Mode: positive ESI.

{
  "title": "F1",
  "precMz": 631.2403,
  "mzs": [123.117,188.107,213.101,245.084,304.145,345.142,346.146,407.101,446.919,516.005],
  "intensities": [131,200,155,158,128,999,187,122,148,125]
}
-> By mass alone: 123.117 C9H15+. Eluted at 266 s.

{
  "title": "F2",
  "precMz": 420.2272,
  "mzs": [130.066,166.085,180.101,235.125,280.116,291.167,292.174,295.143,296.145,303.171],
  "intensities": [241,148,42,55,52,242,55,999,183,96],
  "annotation": ["C9H8N+","","C10H14NO2+","","","","","C18H19N2O2+","","C17H23N2O3+"]
}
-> Ion formula probably C25H30N3O3+. Estimated probability 0.61. Eluted at 268 s.

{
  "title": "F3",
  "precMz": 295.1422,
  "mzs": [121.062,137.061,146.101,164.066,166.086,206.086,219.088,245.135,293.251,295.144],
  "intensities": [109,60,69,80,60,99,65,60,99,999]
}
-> Ion formula probably C18H19N2O2+. A better scan would help confirm this. Eluted at 268 s.

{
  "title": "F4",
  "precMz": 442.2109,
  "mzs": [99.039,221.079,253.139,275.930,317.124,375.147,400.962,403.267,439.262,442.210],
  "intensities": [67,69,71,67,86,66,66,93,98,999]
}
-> Ion formula probably C25H29N3NaO3+. This ion alone may not settle the call. Eluted at 268 s.

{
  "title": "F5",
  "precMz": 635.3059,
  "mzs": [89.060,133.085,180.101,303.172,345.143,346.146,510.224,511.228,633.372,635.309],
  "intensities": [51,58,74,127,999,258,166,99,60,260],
  "annotation": ["","","C10H14NO2+","C20H21N3+•","C18H21N2O5+","","","","","C34H43N4O8+ precursor"]
}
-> C34H43N4O8+; most likely C34H42N4O8 as [M+H]+. No structure assigned. Class: Tetrapyrroles and derivatives. A better scan would help confirm this. Estimated probability 0.81. Eluted at 271 s.

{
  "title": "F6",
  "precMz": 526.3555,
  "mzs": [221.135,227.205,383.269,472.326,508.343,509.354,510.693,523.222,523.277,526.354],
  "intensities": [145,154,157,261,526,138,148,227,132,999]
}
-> Ion formula probably C29H52NO5S+. A better scan would help confirm this. Eluted at 271 s.

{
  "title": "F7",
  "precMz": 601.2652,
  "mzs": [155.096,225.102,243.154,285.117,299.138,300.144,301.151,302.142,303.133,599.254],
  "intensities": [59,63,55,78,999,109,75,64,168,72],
  "annotation": ["","C14H13N2O+","","","C17H19N2O3+","C14H22NO6+","C12H21N4O5+","","C16H19N2O4+",""]
}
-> Ion formula probably C33H37N4O7+. Class: Tetrapyrroles and derivatives. Estimated probability 0.63. Eluted at 272 s.

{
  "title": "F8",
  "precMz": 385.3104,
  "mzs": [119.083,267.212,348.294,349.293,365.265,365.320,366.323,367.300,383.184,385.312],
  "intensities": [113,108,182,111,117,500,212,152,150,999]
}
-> Ion formula probably C26H41O2+. A better scan would help confirm this. Eluted at 273 s.

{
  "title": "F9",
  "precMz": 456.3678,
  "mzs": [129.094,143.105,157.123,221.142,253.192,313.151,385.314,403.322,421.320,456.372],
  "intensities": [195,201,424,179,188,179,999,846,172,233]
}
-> C26H50NO5+; most likely C26H46O5 as [M+NH4]+. No structure assigned. Much of the strong signal is not assigned to this ion. Eluted at 273 s.

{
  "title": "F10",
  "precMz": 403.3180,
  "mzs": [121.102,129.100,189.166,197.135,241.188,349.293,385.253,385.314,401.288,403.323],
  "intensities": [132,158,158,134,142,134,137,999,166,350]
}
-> Ion formula C26H43O3+; adduct and structure open. A better scan would help confirm this. Much of the strong signal is not assigned to this ion. Eluted at 273 s.

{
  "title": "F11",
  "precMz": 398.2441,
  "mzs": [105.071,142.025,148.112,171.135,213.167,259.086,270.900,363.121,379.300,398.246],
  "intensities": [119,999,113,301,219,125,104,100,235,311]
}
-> By mass alone: 148.112 C10H14N+. Eluted at 279 s.

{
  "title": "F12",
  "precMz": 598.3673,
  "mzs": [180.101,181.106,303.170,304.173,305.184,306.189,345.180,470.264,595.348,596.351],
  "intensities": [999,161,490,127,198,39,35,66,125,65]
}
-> [M+H]+ of C33H48N4O6; best candidate, uncertain: Stercobilinogen, CCC1C(=O)NC(Cc2[nH]c(Cc3[nH]c(CC4NC(=O)C(C)C4CC)c(C)c3CCC(=O)O)c(CCC(=O)O)c2C)C1C. What was isolated is the M+1 isotope of that ion. Estimated probability 0.63. Eluted at 287 s.

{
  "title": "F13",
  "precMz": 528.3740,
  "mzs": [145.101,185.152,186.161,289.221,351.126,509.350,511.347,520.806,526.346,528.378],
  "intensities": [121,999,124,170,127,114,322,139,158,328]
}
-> Precursor loses NH3 to 511.347. By mass alone: 145.101 C11H13+. Eluted at 316 s.

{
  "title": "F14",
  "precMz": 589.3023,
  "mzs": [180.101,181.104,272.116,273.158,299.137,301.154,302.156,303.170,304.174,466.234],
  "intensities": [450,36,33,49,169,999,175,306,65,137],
  "annotation": ["C10H14NO2+","","","C16H21N2O2+","C17H19N2O3+","C17H21N2O3+","","C17H23N2O3+","","C26H32N3O5+"]
}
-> C33H41N4O6+; most likely C33H40N4O6 as [M+H]+. No structure assigned. Class: Tetrapyrroles and derivatives. Estimated probability 0.94. Eluted at 362 s.
Structure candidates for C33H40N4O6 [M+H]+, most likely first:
- C=CC1=C(C)C(Cc2[nH]c(Cc3[nH]c(CC4NC(=O)C(C)=C4C=C)c(C)c3CCC(=O)O)c(CCC(=O)O)c2C)NC1=O (0.30)
- C=CC1=C(C)C(Cc2[nH]c(Cc3[nH]c(CC4NC(=O)C(C=C)=C4C)c(C)c3CCC(=O)O)c(CCC(=O)O)c2C)NC1=O (in silico) (0.03)
- other (0.67)

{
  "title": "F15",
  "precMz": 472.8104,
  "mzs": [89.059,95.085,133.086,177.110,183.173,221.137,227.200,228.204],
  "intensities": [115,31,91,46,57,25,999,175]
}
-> By mass alone: 133.086 C6H13O3+, 89.059 C4H9O2+. Eluted at 371 s.

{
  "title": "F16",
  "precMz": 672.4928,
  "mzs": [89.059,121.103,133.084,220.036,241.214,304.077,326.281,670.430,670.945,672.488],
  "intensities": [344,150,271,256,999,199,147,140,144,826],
  "annotation": ["C4H9O2+","","","C11H8O5+•","C15H29O2+","","","","","C33H70NO12+ precursor"]
}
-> Ion formula probably C33H70NO12+. This spectrum alone may not be enough to confirm it. Estimated probability 0.58. Eluted at 394 s.
Structure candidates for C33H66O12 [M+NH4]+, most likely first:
- CCCCCCCCCCCCCOCCOCCOCCOCCOCCOCCOCCOCCOCCOCC(=O)O (0.33)
- other (0.67)

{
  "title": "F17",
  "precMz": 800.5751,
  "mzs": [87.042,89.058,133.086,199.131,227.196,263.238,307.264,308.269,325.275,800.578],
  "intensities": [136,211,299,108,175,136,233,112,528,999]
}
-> Ion formula probably C48H79O9+. What was isolated is the M+1 isotope of that ion. Estimated probability 0.59. Eluted at 400 s.

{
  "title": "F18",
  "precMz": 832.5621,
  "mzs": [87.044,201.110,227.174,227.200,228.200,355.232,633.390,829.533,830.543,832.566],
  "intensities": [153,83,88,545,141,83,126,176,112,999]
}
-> By mass alone: 87.044 C4H7O2+. Eluted at 400 s.

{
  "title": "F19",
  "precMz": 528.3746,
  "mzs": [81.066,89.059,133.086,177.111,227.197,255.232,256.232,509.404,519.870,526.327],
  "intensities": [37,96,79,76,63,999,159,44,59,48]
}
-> By mass alone: 133.086 C6H13O3+, 89.059 C4H9O2+. Eluted at 405 s.

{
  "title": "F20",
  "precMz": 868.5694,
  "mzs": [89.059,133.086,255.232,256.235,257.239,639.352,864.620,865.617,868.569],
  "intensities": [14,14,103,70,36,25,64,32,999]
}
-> By mass alone: 133.086 C6H13O3+, 89.059 C4H9O2+. Eluted at 409 s.

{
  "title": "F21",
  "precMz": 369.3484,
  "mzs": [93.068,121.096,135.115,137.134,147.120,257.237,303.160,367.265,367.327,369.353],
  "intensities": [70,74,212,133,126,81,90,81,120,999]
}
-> Not annotated. Eluted at 424 s.

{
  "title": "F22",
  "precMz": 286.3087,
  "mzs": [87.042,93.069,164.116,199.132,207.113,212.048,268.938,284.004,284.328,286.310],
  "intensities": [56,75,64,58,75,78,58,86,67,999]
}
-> Ion formula probably C18H40NO+. A better scan would help confirm this. Eluted at 425 s.

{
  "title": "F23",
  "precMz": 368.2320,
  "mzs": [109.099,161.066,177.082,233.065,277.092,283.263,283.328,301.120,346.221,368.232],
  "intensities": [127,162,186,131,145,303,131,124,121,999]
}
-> Not annotated. Eluted at 449 s.

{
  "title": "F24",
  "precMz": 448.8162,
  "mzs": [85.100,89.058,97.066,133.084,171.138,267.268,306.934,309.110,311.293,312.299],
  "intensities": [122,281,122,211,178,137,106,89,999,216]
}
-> By mass alone: 85.100 C6H13+. Eluted at 479 s.

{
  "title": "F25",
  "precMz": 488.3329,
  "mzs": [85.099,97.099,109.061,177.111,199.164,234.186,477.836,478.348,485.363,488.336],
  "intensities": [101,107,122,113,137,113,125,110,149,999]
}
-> Ion formula probably C27H47NNaO5+. This ion alone may not settle the call. Eluted at 499 s.

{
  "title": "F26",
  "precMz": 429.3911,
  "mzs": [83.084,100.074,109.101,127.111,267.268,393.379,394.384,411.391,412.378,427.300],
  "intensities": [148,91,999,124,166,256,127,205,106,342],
  "annotation": ["","","C8H13+","C8H15O+","C18H35O+","","","","",""]
}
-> Ion formula probably C26H53O4+. A better scan would help confirm this. Estimated probability 0.88. Eluted at 504 s.

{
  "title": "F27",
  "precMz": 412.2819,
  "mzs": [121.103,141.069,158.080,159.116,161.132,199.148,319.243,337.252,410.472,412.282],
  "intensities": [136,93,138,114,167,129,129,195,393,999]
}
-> Ion formula probably C26H38NO3+. A better scan would help confirm this. Eluted at 515 s.

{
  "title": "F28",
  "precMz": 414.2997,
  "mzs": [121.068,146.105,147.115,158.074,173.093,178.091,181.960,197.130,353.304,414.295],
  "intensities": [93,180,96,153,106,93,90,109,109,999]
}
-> No annotation. Eluted at 536 s.

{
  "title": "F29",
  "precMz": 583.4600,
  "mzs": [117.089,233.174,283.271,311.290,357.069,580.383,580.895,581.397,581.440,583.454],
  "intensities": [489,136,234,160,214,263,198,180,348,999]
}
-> No confident match or formula. Eluted at 552 s.

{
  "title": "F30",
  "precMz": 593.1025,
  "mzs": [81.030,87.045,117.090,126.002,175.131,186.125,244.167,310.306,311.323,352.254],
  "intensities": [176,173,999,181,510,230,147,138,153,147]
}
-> By mass alone: 87.045 C4H7O2+. Eluted at 563 s.

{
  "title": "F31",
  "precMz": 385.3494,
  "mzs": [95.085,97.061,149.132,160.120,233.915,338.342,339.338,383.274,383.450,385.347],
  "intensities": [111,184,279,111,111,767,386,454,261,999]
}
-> By mass alone: 149.132 C11H17+, 95.085 C7H11+. Eluted at 564 s.

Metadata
Species: Homo sapiens
Acquired on: maXis
Study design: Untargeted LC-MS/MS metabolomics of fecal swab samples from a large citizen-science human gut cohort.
Clinical group: healthy
Extract: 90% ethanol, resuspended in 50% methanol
Material: feces
Data set: AmericanGut3K dataset
MassIVE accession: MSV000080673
